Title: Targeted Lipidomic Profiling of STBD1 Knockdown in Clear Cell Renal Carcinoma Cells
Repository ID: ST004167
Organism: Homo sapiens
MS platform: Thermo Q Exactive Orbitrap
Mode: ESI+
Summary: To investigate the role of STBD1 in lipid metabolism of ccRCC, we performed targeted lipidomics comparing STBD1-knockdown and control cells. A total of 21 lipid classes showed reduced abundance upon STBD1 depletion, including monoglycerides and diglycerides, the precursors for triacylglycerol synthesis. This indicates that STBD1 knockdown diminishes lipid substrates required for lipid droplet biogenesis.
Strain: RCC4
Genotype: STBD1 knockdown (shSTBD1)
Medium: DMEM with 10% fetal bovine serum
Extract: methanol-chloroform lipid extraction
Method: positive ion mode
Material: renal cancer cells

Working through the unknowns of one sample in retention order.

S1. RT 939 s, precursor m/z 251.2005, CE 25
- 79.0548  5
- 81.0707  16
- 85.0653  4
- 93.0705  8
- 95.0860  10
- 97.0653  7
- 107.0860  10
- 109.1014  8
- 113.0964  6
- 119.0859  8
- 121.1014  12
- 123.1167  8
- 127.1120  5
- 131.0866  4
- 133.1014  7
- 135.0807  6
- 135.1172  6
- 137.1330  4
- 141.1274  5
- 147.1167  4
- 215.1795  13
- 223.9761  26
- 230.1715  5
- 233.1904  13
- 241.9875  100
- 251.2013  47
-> Ion formula C16H27O2+; adduct and structure open.

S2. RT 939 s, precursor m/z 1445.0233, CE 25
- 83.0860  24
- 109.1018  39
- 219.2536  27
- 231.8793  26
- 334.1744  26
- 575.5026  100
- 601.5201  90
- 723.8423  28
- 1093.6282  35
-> Best ion formula, uncertain: C79H148NO17P2+. Much of the strong signal is not assigned to this ion.

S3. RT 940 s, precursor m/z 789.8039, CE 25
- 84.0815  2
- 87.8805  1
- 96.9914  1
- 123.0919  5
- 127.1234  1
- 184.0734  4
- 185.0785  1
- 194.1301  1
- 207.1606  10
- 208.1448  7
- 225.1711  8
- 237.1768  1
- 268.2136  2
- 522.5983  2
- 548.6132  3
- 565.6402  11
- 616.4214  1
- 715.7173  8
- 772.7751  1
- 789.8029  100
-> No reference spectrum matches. No formula scored well. Low-mass fragments fit 127.1234 C7H15N2+, 123.0919 C7H11N2+, 84.0815 C5H10N+. Often a marker: 84.0815 (lysine or pipecolate immonium); isomers are possible.

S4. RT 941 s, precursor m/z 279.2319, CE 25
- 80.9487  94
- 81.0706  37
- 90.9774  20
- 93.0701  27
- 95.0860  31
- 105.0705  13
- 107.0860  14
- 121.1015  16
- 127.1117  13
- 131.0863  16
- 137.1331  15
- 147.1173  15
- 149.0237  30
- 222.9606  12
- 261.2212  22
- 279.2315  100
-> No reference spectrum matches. No formula scored well. Low-mass fragments fit 147.1173 C11H15+, 137.1331 C10H17+, 121.1015 C9H13+, 107.0860 C8H11+, 105.0705 C8H9+, 95.0860 C7H11+, 93.0701 C7H9+, 81.0706 C6H9+.

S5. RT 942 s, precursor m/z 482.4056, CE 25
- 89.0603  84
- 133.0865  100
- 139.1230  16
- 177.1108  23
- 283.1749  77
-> [M+NH4]+ of C25H52O7; a weak lead is CCCCCCCCCCCCCOCCOCCOCCOCCOCCOCCO or something close to it. Class: Organooxygen compounds.
Ranked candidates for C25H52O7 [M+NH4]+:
  CCCCCCCCCCCCCOCCOCCOCCOCCOCCOCCO 32%
  none of these 68%

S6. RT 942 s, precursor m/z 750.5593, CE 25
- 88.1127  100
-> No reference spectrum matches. Formula candidates: C47H77NO4P+ 0.17. Low-mass fragments fit 88.1127 C5H14N+.

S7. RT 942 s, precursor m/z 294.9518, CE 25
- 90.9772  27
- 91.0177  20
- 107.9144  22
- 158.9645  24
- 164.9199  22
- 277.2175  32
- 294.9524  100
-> Reads as inorganic or metal-containing ion.

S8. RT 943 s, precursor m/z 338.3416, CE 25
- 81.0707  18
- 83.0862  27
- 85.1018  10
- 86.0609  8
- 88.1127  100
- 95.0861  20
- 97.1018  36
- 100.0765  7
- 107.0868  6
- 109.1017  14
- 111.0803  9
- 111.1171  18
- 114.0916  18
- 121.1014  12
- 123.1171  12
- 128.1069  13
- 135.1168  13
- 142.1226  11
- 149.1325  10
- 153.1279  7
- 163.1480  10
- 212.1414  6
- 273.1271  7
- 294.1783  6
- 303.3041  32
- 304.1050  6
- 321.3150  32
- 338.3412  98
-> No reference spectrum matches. No formula scored well. Low-mass fragments fit 153.1279 C10H17O+, 123.1171 C9H15+, 121.1014 C9H13+, 114.0916 C6H12NO+, 111.1171 C8H15+, 109.1017 C8H13+, 100.0765 C5H10NO+, 97.1018 C7H13+, 95.0861 C7H11+, 88.1127 C5H14N+, 86.0609 C4H8NO+, 85.1018 C6H13+, 83.0862 C6H11+, 81.0707 C6H9+.

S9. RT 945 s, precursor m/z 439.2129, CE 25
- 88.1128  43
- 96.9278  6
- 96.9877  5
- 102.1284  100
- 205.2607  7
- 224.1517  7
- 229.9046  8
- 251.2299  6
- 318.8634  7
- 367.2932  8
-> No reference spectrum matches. Formula candidates: C27H27N4O2+ 0.19. Low-mass fragments fit 102.1284 C6H16N+, 88.1128 C5H14N+.

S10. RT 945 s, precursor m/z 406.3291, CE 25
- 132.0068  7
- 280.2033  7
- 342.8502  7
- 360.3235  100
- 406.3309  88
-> Best ion formula, uncertain: C23H45NNaO3+. A better scan would help confirm this.

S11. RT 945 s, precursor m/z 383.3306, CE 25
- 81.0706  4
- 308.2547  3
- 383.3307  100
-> Best ion formula, uncertain: C27H43O+. A better scan would help confirm this.
Ranked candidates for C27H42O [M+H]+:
  3,5-cholestadien-7-one, CC(C)CCCC(C)C1CCC2C3C(=O)C=C4C=CCCC4(C)C3CCC12C 25%
  none of these 75%
Assigned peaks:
  383.3307 C27H43O+ (precursor)
  81.0706 C6H9+

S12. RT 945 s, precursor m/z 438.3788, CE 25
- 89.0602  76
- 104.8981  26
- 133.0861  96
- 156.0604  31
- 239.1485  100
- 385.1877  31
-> Best ion formula, uncertain: C23H52NO6+. A better scan would help confirm this.

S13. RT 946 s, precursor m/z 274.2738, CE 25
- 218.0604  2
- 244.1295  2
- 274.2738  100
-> Best ion formula, uncertain: C16H36NO2+. A better scan would help confirm this.

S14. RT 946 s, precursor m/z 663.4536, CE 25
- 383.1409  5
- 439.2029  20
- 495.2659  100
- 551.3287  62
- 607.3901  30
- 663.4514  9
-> Likely Tris(2,4-di-tert-butylphenyl)phosphate, CC(C)(C)c1ccc(OP(=O)(Oc2ccc(C(C)(C)C)cc2C(C)(C)C)Oc2ccc(C(C)(C)C)cc2C(C)(C)C)c(C(C)(C)C)c1 (C42H63O4P, [M+H]+).

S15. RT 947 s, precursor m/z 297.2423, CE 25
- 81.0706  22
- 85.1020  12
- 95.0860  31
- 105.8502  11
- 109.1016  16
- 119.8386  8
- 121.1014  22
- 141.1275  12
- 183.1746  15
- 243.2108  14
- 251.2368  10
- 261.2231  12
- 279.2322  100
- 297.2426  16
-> Ion formula C18H33O3+; adduct and structure open.
Assigned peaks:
  297.2426 C18H33O3+ (precursor)
  261.2231 C18H29O+ (loss of 2 H2O)
  183.1746 C12H23O+
  141.1275 C9H17O+
  121.1014 C9H13+
  109.1016 C8H13+
  95.0860 C7H11+
  85.1020 C6H13+
  81.0706 C6H9+

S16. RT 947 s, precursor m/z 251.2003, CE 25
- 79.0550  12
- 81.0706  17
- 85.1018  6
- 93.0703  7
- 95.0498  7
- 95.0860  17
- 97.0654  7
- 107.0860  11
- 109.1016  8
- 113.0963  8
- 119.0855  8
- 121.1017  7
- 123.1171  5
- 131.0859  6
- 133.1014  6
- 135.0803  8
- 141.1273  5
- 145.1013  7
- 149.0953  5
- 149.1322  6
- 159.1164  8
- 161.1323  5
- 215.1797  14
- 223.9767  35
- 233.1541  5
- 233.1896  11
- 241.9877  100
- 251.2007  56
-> Ion formula C16H27O2+; adduct and structure open.

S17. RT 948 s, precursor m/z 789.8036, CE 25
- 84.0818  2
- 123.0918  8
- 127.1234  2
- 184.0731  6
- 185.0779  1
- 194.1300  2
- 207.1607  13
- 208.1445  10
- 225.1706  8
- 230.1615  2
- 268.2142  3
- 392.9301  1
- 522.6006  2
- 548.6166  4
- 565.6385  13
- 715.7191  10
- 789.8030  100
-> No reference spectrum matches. No formula scored well. Low-mass fragments fit 127.1234 C7H15N2+, 123.0918 C7H11N2+.

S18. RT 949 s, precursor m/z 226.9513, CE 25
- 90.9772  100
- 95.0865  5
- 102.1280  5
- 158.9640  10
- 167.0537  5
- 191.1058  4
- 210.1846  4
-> Reads as salt cluster ion (C3HO4F3Na3+).

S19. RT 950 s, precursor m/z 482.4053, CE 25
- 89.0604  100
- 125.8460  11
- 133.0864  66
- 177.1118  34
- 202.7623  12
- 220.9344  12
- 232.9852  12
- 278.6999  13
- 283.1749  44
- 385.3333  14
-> Likely formula C25H52O7 ([M+NH4]+, ion C25H56NO7+). Class: Organooxygen compounds. A better scan would help confirm this.
Ranked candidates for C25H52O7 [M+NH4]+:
  CCCCCCCCCCCCCOCCOCCOCCOCCOCCOCCO 45%
  none of these 55%
Assigned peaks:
  385.3333 C23H45O4+ (loss of C2H11NO3)
